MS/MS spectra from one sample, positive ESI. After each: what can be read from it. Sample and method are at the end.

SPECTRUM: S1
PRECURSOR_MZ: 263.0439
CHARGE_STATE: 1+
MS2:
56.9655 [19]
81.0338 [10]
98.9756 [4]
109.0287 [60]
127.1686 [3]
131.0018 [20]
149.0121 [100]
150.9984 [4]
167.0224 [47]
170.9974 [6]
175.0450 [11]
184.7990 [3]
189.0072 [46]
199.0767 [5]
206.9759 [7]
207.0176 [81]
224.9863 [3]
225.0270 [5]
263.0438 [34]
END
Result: Reads as metal adduct ion. Elutes at 0.3 min.

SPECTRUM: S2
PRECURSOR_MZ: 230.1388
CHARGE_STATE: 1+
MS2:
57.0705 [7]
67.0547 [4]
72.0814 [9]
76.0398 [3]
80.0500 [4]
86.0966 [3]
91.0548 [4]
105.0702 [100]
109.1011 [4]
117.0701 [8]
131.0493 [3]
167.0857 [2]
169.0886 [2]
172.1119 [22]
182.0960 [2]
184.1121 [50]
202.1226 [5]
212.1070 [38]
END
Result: The ion is C11H20NO4+. Much of the strong signal is not assigned to this ion. Elutes at 3.9 min.

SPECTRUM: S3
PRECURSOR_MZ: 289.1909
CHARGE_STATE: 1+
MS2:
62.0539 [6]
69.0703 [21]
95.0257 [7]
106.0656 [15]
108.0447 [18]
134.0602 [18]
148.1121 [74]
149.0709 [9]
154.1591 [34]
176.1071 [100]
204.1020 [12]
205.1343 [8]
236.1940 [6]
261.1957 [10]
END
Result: Ion C17H25N2O2+, likely [M+H]+ of C17H24N2O2; structure open. Elutes at 4.9 min.
Annotated peaks: 261.1957 C16H25N2O+ (loss of CO); 205.1343 C12H17N2O+ (loss of C5H8O); 204.1020 C12H14NO2+ (loss of C5H11N); 176.1071 C11H14NO+ (loss of C6H11NO); 154.1591 C10H20N+ (loss of C7H5NO2); 149.0709 C8H9N2O+ (loss of C9H16O); 148.1121 C10H14N+ (loss of C7H11NO2); 134.0602 C8H8NO+ (loss of C9H17NO); 108.0447 C6H6NO+ (loss of C11H19NO); 106.0656 C7H8N+ (loss of C10H17NO2); 69.0703 C5H9+

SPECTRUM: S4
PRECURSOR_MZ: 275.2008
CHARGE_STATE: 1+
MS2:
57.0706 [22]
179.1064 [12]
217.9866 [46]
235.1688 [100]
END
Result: Tentative composition C18H27O2+. Elutes at 5.8 min.
Annotated peaks: 235.1688 C15H23O2+ (loss of C3H4); 179.1064 C11H15O2+ (loss of C7H12); 57.0706 C4H9+

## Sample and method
Listed for the study as a whole: Botrytis cinerea, Bacillus subtilis
Acquired on: Q Exactive HF
Preparation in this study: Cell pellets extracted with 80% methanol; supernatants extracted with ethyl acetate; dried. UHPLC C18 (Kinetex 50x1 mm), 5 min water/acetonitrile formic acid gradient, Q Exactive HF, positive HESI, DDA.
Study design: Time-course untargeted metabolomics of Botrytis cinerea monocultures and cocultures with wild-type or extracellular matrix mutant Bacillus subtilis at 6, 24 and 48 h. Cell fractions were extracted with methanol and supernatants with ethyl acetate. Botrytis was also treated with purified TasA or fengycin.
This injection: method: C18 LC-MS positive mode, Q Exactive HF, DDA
Study: Botrytis-Bacillus - Interaction
